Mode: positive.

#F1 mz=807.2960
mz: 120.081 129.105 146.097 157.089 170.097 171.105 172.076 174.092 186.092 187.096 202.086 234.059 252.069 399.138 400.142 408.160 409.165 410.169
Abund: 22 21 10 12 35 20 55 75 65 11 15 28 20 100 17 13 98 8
By mass alone: 146.097 C10H12N+, 120.081 C8H10N+. Possible markers: 120.081 (phenylalanine immonium). RT 1206 s.

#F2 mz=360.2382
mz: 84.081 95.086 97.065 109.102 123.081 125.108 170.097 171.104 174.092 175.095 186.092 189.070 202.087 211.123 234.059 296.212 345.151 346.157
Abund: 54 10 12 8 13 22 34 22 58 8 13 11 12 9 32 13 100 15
By mass alone: 125.108 C7H13N2+, 123.081 C8H11O+, 109.102 C8H13+, 97.065 C6H9O+, 95.086 C7H11+, 84.081 C5H10N+. Possible markers: 84.081 (lysine or pipecolate immonium). RT 1206 s.

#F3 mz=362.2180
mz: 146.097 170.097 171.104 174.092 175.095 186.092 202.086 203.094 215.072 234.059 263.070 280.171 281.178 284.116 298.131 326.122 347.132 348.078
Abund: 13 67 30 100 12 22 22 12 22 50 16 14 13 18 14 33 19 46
Best ion formula, uncertain: C17H32NO7+. The call may need more than this one scan. RT 1206 s.

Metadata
Source given for the study: environmental samples
This injection: method: amino acid targeted analysis; material: fracking fluid
Study: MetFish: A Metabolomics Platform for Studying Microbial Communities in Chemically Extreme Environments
